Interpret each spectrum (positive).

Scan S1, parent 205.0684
[99.005]=100[C2H4NaO3+ (loss of C4H10O3)] [205.069]=75[precursor] [175.019]=37 [189.112]=17 [171.138]=16 [100.011]=13 [81.031]=10[C3H6NaO+ (loss of C3H8O5)] [101.031]=9
[141.092]=9 [100.075]=8 [187.134]=8 [171.099]=8 [158.061]=8 [176.019]=7 [154.987]=4 [97.130]=4
[195.186]=3 [169.113]=2 [187.005]=2
Ion formula probably C6H14NaO6+. A better scan would help confirm this. Retention 1.8 min.

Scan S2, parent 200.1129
[91.039]=100[C3H7O3+ (loss of C3H11NO3)] [75.043]=24[C3H7O2+ (loss of C3H11NO4)] [166.105]=20 [100.077]=9 [183.135]=5 [139.036]=5 [176.976]=5 [92.075]=4
[167.032]=4 [200.116]=4 [183.101]=4 [185.080]=3 [97.065]=3 [115.073]=3 [171.071]=3 [131.002]=2
[153.124]=2 [169.047]=2 [181.087]=2 [99.042]=1 [167.102]=1
C6H18NO6+; most likely C6H14O6 as [M+NH4]+. No structure assigned. A better scan would help confirm this. Retention 1.4 min.
Ranked candidates for C6H14O6 [M+NH4]+: 2-hydroperoxy-2-(2-hydroperoxypropan-2-ylperoxy)propane, CC(C)(OO)OOC(C)(C)OO: 0.13; 1-hydroperoxy-1-(1-hydroperoxypropylperoxy)propane, CCC(OO)OOC(CC)OO: 0.06; dimethoxymethylperoxy(dimethoxy)methane, COC(OC)OOC(OC)OC: 0.05; not listed: 0.76

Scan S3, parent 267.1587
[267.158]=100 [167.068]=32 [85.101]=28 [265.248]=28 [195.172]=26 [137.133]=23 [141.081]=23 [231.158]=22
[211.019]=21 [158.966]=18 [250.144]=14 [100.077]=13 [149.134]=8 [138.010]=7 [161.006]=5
Ion formula probably C15H23O4+. A better scan would help confirm this. Retention 1.7 min.

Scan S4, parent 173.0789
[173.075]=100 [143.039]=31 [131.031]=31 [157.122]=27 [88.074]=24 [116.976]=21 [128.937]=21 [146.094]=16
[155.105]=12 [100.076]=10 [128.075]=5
Losses from the precursor: C3H6 to 131.031. Retention 1.1 min.

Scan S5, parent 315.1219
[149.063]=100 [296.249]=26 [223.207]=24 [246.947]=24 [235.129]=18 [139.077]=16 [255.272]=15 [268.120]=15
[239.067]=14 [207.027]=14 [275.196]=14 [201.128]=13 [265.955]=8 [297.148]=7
Ion formula probably C18H19O5+. A better scan would help confirm this. Much of the strong signal is not assigned to this ion. Retention 1.5 min.

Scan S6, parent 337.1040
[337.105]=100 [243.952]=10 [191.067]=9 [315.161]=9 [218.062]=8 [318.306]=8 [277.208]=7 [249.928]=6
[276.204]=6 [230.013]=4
Ion formula probably C18H18NaO5+. This ion alone may not settle the call. Retention 1.1 min.

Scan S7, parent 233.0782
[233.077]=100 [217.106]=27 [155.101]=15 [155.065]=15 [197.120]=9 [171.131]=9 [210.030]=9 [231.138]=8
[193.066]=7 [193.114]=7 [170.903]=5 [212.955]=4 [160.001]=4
Ion formula probably C11H14NaO4+. A better scan would help confirm this. Retention 1.8 min.

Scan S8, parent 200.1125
[91.040]=100[C3H7O3+ (loss of C3H11NO3)] [75.043]=15[C3H7O2+ (loss of C3H11NO4)] [109.100]=11 [166.105]=10 [183.138]=6 [181.090]=6 [100.076]=5 [158.913]=4
[168.987]=4 [176.970]=4 [198.034]=4 [76.951]=4 [173.116]=4 [107.087]=3 [139.033]=3 [95.087]=3
[147.111]=3 [97.065]=3 [181.120]=3 [115.079]=2 [116.007]=2 [185.161]=2 [127.089]=2 [183.103]=2
[97.100]=1
C6H18NO6+; most likely C6H14O6 as [M+NH4]+. No structure assigned. A better scan would help confirm this. Retention 1.2 min.
Ranked candidates for C6H14O6 [M+NH4]+: 2-hydroperoxy-2-(2-hydroperoxypropan-2-ylperoxy)propane, CC(C)(OO)OOC(C)(C)OO: 0.10; 1-hydroperoxy-1-(1-hydroperoxypropylperoxy)propane, CCC(OO)OOC(CC)OO: 0.09; dimethoxymethylperoxy(dimethoxy)methane, COC(OC)OOC(OC)OC: 0.06; OOCCCOOCCCOO (in silico): 0.03; not listed: 0.72

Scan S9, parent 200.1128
[91.039]=100[C3H7O3+ (loss of C3H11NO3)] [75.044]=12[C3H7O2+ (loss of C3H11NO4)] [92.043]=11 [200.115]=9[precursor] [167.106]=5 [115.075]=5 [181.129]=5 [155.093]=4
[166.102]=4 [183.154]=3 [153.102]=3 [167.067]=3 [100.080]=3 [177.004]=3 [146.953]=3 [176.016]=3
[183.096]=3 [153.166]=2 [183.117]=1
C6H18NO6+; most likely C6H14O6 as [M+NH4]+. No structure assigned. A better scan would help confirm this. Retention 1.4 min.
Ranked candidates for C6H14O6 [M+NH4]+: 2-hydroperoxy-2-(2-hydroperoxypropan-2-ylperoxy)propane, CC(C)(OO)OOC(C)(C)OO: 0.10; 1-hydroperoxy-1-(1-hydroperoxypropylperoxy)propane, CCC(OO)OOC(CC)OO: 0.09; dimethoxymethylperoxy(dimethoxy)methane, COC(OC)OOC(OC)OC: 0.06; OOCCCOOCCCOO (in silico): 0.03; not listed: 0.72

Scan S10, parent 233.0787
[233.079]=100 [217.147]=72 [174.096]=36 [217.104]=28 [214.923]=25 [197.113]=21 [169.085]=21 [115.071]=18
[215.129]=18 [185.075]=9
Ion formula probably C11H14NaO4+. A better scan would help confirm this. Much of the strong signal is not assigned to this ion. Retention 1.1 min.

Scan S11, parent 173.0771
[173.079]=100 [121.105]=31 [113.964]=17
Ion formula probably C6H14NaO4+. A better scan would help confirm this. Retention 1.4 min.

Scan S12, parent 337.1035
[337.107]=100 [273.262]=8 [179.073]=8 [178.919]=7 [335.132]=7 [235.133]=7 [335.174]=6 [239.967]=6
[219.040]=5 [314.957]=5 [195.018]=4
Ion formula probably C18H18NaO5+. This ion alone may not settle the call. Retention 1.0 min.

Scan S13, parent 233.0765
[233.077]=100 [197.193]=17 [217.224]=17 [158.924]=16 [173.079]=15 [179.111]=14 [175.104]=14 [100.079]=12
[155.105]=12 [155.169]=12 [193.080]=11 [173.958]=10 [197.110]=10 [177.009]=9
Ion formula probably C11H14NaO4+. A better scan would help confirm this. Much of the strong signal is not assigned to this ion. Retention 1.0 min.

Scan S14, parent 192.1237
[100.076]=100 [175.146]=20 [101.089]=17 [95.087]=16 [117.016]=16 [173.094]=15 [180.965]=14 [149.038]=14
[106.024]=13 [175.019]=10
Small ions: 100.076 C5H10NO+. Formula candidates: C8H18NO4+ 0.10. Retention 1.6 min.

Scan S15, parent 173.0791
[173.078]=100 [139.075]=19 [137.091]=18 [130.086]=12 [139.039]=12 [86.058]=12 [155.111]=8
Ion formula probably C6H14NaO4+. A better scan would help confirm this. Retention 1.4 min.

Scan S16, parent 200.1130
[91.040]=100[C3H7O3+ (loss of C3H11NO3)] [75.045]=13[C3H7O2+ (loss of C3H11NO4)] [115.075]=6 [166.105]=6 [181.090]=4 [158.973]=4 [91.098]=4 [100.077]=4
[155.109]=3 [76.047]=3 [144.068]=3 [200.111]=3[precursor] [93.044]=3 [153.015]=3 [97.064]=3 [109.098]=3
[176.969]=2 [170.102]=2 [94.071]=2 [140.034]=2 [92.041]=2 [159.959]=2 [165.093]=2 [92.073]=2
[181.129]=2
C6H18NO6+; most likely C6H14O6 as [M+NH4]+. No structure assigned. A better scan would help confirm this. Retention 1.4 min.
Ranked candidates for C6H14O6 [M+NH4]+: 2-hydroperoxy-2-(2-hydroperoxypropan-2-ylperoxy)propane, CC(C)(OO)OOC(C)(C)OO: 0.10; 1-hydroperoxy-1-(1-hydroperoxypropylperoxy)propane, CCC(OO)OOC(CC)OO: 0.09; dimethoxymethylperoxy(dimethoxy)methane, COC(OC)OOC(OC)OC: 0.06; OOCCCOOCCCOO (in silico): 0.03; not listed: 0.72

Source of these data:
Mass spectrometer: maXis
Run type: blank
Study: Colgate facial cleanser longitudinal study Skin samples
